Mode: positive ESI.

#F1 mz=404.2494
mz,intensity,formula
59.0496,2,
69.0338,3,
73.0287,4,
73.0651,3,
87.0442,100,C4H7O2+
88.0475,2,
89.0598,18,C4H9O2+
95.0492,3,
97.0649,1,
113.0597,11,C6H9O2+
117.0911,3,
131.0704,14,C6H11O3+
133.0860,11,
157.0862,3,
175.0967,9,C8H15O4+
177.1122,2,
201.1120,1,
219.1233,2,
351.2018,3,
363.0434,1,
371.0701,1,
Best ion formula, uncertain: C16H38NO10+. This ion alone may not settle the call. Estimated probability 0.89. Retention time: 2.3 min.

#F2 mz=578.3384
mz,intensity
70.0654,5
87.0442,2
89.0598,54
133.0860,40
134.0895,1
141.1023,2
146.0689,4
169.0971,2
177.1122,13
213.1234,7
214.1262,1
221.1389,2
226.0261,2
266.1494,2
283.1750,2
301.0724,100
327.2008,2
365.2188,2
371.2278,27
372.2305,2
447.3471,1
Best ion formula, uncertain: C28H45N6O7+. The selected precursor is its M+1 isotope peak. Estimated probability 0.54. Retention time: 2.3 min.

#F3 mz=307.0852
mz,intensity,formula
65.0390,4,C5H5+
70.0655,2,C4H8N+
73.0287,7,C3H5O2+
87.0442,6,C4H7O2+
89.0597,2,
93.0336,5,C6H5O+
107.0856,2,C8H11+
108.0444,2,C6H6NO+
120.0444,8,C7H6NO+ from *c1ccc(NC=O)cc1
122.0713,3,C6H8N3+ from *Nc1nc(C)cc(C)n1
123.0792,11,C6H9N3+•
124.0870,34,C6H10N3+ from *Nc1nc(C)cc(C)n1
136.0394,10,C7H6NO2+
138.0550,5,C7H8NO2+
148.0506,10,C7H6N3O+
184.0064,23,C7H6NO3S+ from *S(=O)(=O)c1ccc(NC=O)cc1
186.0331,2,
202.1074,4,
204.0439,40,C6H10N3O3S+
205.0905,3,
241.1084,16,C13H13N4O+ (H2O2S lost)
307.0856,100,precursor
Likely Cc1cc(C)nc(NS(=O)(=O)c2ccc(NC=O)cc2)n1 (C13H14N4O3S, [M+H]+). Estimated probability 0.72. Retention time: 2.3 min.
Ranked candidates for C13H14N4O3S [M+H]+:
- Cc1cc(C)nc(NS(=O)(=O)c2ccc(NC=O)cc2)n1: 72%
- not listed: 28%

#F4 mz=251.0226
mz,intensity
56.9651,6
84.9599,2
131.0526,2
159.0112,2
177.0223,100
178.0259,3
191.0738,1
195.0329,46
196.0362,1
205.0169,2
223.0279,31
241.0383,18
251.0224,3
Reads as calcium adduct ion (CaC10H11O5+). Estimated probability 0.95. Retention time: 2.3 min.

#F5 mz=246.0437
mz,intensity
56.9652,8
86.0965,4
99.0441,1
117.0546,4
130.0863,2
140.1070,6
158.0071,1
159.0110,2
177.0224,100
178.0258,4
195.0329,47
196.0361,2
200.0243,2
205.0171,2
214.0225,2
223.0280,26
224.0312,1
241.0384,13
Reads as calcium adduct ion (CaC11H12NO3+). Estimated probability 0.63. Retention time: 2.3 min.

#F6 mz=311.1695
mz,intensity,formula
73.0287,73,C3H5O2+
73.0650,1,
74.0319,1,
87.0442,7,C4H7O2+
89.0598,100,C4H9O2+ from *CCOCCO
90.0630,2,
107.0704,3,
115.0753,1,
117.0547,1,
133.0860,43,
134.0894,1,
177.1124,8,C8H17O4+ from *CCOCCOCCOCCO
195.1235,2,
205.1065,1,
239.1490,2,
283.1748,6,C12H27O7+ (CO lost)
288.9266,1,
Likely O=COCCOCCOCCOCCOCCOCCO (C13H26O8, [M+H]+). Class: Carboxylic acids and derivatives. Estimated probability 0.71. Retention time: 2.3 min.
Ranked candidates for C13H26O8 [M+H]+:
- O=COCCOCCOCCOCCOCCOCCO: 71%
- O=C(O)CCOCCOCCOCCOCCOCCO: 3%
- not listed: 26%

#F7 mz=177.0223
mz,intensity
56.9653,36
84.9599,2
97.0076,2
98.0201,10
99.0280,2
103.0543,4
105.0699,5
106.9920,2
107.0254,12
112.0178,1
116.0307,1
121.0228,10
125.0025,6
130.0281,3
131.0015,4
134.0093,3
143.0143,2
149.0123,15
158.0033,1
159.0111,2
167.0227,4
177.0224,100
Unknown. Retention time: 2.3 min.

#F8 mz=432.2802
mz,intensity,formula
69.0339,3,
73.0287,4,
73.0650,3,
87.0442,76,C4H7O2+
89.0598,100,C4H9O2+ from *CCOCCO
90.0631,3,
103.0390,22,C4H7O3+
113.0598,8,C6H9O2+
131.0703,16,C6H11O3+
133.0860,67,
134.0893,3,
147.0653,4,
157.0864,3,
175.0965,12,C8H15O4+
177.0227,4,
177.1124,16,C8H17O4+ from *CCOCCOCCOCCO
191.0918,4,
219.1223,4,
351.2007,5,C16H31O8+ (C2H11NO2 lost)
368.2000,3,
415.2559,7,
432.2781,3,precursor
Likely Nonaethylene glycol, OCCOCCOCCOCCOCCOCCOCCOCCOCCO (C18H38O10, [M+NH4]+). Class: Organooxygen compounds. Estimated probability 0.75. Retention time: 2.3 min.
Ranked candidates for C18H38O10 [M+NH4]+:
- Nonaethylene glycol, OCCOCCOCCOCCOCCOCCOCCOCCOCCO: 75%
- not listed: 25%

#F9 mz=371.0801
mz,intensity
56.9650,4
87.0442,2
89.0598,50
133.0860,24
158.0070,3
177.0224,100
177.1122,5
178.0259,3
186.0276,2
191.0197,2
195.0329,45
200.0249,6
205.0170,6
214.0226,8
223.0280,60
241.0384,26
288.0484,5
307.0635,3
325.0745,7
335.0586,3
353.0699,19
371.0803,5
Reads as metal adduct ion. This scan alone may not settle the call. Estimated probability 0.77. Retention time: 2.4 min.

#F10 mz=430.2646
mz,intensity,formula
59.0496,4,C3H7O+
87.0442,27,C4H7O2+
89.0598,64,C4H9O2+
103.0390,100,C4H7O3+
103.0755,5,C5H11O2+
121.0860,5,C5H13O3+
131.0705,14,C6H11O3+
133.0860,55,
147.0652,24,C6H11O4+
163.0968,6,C7H15O4+
175.0966,6,C8H15O4+
177.1124,15,C8H17O4+
191.0916,17,C8H15O5+
207.1229,7,C9H19O5+
235.1180,11,C10H19O6+
279.1433,5,
323.1702,3,
327.2010,4,C14H31O8+
339.2019,3,
367.1972,13,C16H31O9+ (C2H9NO lost)
385.2072,21,C16H33O10+ (C2H7N lost)
430.2641,22,precursor
Tentatively CCOC(=O)COCCOCCOCCOCCOCCOCCOCCO (C18H36O10, [M+NH4]+). Class: Carboxylic acids and derivatives. Estimated probability 0.68. Retention time: 2.4 min.
Ranked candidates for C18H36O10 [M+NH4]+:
- CCOC(=O)COCCOCCOCCOCCOCCOCCOCCO: 68%
- COC(=O)CCOCCOCCOCCOCCOCCOCCOCCO: 5%
- not listed: 27%

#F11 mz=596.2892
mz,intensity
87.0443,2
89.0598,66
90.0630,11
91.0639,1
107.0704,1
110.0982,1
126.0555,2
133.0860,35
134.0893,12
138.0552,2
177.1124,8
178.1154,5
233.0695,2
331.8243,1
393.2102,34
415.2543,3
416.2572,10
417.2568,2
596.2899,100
Neutral losses: C8H13NO5 to 393.2102. Fragments with one fitting formula: 89.0598 C4H9O2+. Commonly read as 89.0598 (polyethylene glycol unit), though other structures fit. Retention time: 2.4 min.

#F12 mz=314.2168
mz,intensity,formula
59.0496,70,C3H7O+
73.0288,2,
87.0443,3,
89.0598,75,C4H9O2+
90.0629,2,
103.0754,100,C5H11O2+ from *CCOCCOC
104.0786,2,
105.0334,2,
133.0860,45,
138.0554,1,
147.1017,27,C7H15O3+ from *CCOCCOCCOC
149.0598,10,C9H9O2+
177.1124,11,
209.1385,2,
221.1389,1,
231.0543,2,
234.0940,2,
253.1646,2,
255.1130,4,
297.1230,1,
297.1904,34,C13H29O7+ (NH3 lost)
298.1941,2,
Likely hexaethylene glycol monomethyl ether, COCCOCCOCCOCCOCCOCCO (C13H28O7, [M+NH4]+). Class: Organooxygen compounds. Estimated probability 0.78. Retention time: 2.4 min.
Ranked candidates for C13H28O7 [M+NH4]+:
- hexaethylene glycol monomethyl ether, COCCOCCOCCOCCOCCOCCO: 78%
- not listed: 22%

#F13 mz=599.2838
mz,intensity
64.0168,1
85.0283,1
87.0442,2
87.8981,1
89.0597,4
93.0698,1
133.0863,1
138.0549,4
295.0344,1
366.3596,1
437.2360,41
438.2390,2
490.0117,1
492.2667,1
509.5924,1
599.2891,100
Fragments with one fitting formula: 138.0549 C7H8NO2+, 89.0597 C4H9O2+. Retention time: 2.4 min.

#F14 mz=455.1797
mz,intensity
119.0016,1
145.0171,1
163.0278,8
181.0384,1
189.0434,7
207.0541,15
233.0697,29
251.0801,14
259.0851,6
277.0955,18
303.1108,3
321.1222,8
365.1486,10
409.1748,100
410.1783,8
Reads as metal adduct ion. Estimated probability 0.56. Retention time: 2.4 min.

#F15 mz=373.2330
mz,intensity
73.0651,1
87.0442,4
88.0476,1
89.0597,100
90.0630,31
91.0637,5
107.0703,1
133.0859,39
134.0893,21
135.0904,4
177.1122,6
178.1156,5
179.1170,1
Fragments with one fitting formula: 89.0597 C4H9O2+. Commonly read as 89.0597 (polyethylene glycol unit), though other structures fit. Retention time: 2.4 min.

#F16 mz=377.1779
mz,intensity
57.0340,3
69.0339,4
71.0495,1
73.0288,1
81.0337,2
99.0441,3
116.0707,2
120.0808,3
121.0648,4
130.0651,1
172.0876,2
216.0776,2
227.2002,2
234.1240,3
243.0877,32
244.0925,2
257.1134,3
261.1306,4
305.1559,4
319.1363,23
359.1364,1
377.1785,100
Fragments with one fitting formula: 121.0648 C8H9O+, 120.0808 C8H10N+, 116.0707 C5H10NO2+, 99.0441 C5H7O2+, 69.0339 C4H5O+, 57.0340 C3H5O+. Retention time: 2.5 min.

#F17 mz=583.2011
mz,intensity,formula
70.0655,1,C4H8N+
87.0441,4,C4H7O2+
89.0598,16,C4H9O2+
113.0598,1,C6H9O2+
117.0698,1,
124.9998,11,C4H6KO2+
126.0551,1,
129.0698,1,C10H9+
133.0860,8,
138.0548,1,C7H8NO2+
142.9386,2,C2KO5+
157.1016,4,C12H13+
159.1166,4,C12H15+
169.0260,3,C6H10KO3+
177.1120,1,C8H17O4+
233.0699,1,
239.0880,1,C7H15N2O7+
409.1730,1,
419.2268,1,
463.2515,26,
495.2123,1,
583.2012,100,precursor
Best ion formula, uncertain: C23H36KN4O11+. This ion alone may not settle the call. Estimated probability 0.62. Retention time: 2.5 min.

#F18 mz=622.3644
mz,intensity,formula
79.0543,2,
83.0493,3,
87.0442,9,C4H7O2+
89.0598,100,C4H9O2+
90.0630,2,
107.0701,2,
126.0552,3,
131.0697,2,
133.0860,83,
141.0906,3,
177.1120,21,C8H17O4+
180.8943,2,
221.1384,4,C10H21O5+
265.1639,3,
283.1746,2,
323.1730,2,
371.2292,3,
398.3205,2,
415.2538,30,C18H39O10+
481.2609,17,
492.4070,2,
Likely formula C26H52O15 ([M+NH4]+, ion C26H56NO15+). Estimated probability 0.71. Retention time: 2.5 min.
Ranked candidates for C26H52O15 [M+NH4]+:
- CC1OC(OCCOCCOCCOCCOCCOCCOCCOCCOCCOCCO)C(O)C(O)C1O (in silico): 10%
- OCCOCCOCCOCCOCCOCCOCCOCCOCCOCCOC1CC(O)C(O)C(CO)O1 (in silico): 3%
- not listed: 87%

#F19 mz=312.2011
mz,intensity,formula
59.0496,11,C3H7O+
73.0288,5,C3H5O2+
73.0650,3,
87.0442,100,C4H7O2+
89.0598,90,C4H9O2+
103.0754,13,C5H11O2+
107.0703,6,C4H11O3+
117.0911,3,
119.0704,4,C5H11O3+
120.0807,5,
121.0859,4,C5H13O3+
131.0703,34,C6H11O3+
133.0860,56,
175.0966,27,
177.1122,12,C8H17O4+
207.1232,6,C9H19O5+
209.1384,8,C9H21O5+
219.1231,5,C10H19O5+ (C3H11NO2 lost)
267.1797,3,
283.1748,3,
295.1743,7,C13H27O7+ (NH3 lost)
312.2011,34,precursor
Likely formula C13H26O7 ([M+NH4]+, ion C13H30NO7+). Estimated probability 0.80. Retention time: 2.5 min.
Ranked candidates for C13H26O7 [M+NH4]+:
- COCCOCCOCCOCCOCCC(=O)OC: 29%
- OCCOCCOCCOCCOCCOCC1CO1: 4%
- COCCOCCOCCOCCOCCOCC=O: 4%
- not listed: 63%

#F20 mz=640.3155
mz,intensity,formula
87.0442,2,C4H7O2+
89.0598,21,C4H9O2+
90.0630,3,
133.0859,10,
134.0893,3,
138.0549,2,
177.1121,2,C8H17O4+
178.1153,1,
437.2360,40,C18H38NaO10+
438.2390,3,
447.3434,1,
460.2846,2,
640.3156,100,precursor
Likely formula C26H51NO15 ([M+Na]+, ion C26H51NNaO15+). This ion alone may not settle the call. Estimated probability 0.83. Retention time: 2.5 min.

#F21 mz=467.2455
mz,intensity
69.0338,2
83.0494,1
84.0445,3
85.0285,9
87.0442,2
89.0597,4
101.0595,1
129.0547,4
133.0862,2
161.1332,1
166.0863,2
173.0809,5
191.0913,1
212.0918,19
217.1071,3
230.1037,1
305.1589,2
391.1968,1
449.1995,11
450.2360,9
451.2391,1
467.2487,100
Ion formula C19H40NaO11+; adduct and structure open. This ion alone may not settle the call. Retention time: 2.5 min.

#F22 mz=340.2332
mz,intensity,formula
59.0496,5,C3H7O+
60.0812,9,C3H10N+
85.0285,100,C4H5O2+
87.0441,31,C4H7O2+
89.0597,45,C4H9O2+
103.0389,43,C4H7O3+
103.0753,5,C5H11O2+
105.0698,15,C8H9+
119.0492,6,C8H7O+
128.0707,4,C6H10NO2+
131.0704,10,C6H11O3+
133.0648,34,C9H9O+
133.0859,28,
144.1021,5,C7H14NO2+
147.0653,7,C6H11O4+
151.0754,7,C9H11O2+
161.0599,18,C10H9O2+
175.0963,4,C8H15O4+
177.1131,4,C8H17O4+
179.0699,4,C10H11O3+
235.0961,5,
340.2332,25,precursor
Best ion formula, uncertain: C15H34NO7+. This ion alone may not settle the call. Estimated probability 0.79. Retention time: 2.5 min.

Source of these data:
Organism or sample type: Homo sapiens
Mass spectrometer: Q Exactive
Study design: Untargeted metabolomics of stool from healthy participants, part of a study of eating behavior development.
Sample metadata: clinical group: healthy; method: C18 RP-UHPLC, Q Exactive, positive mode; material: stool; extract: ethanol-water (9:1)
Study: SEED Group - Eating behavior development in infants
Tags: Metabolomics
Repository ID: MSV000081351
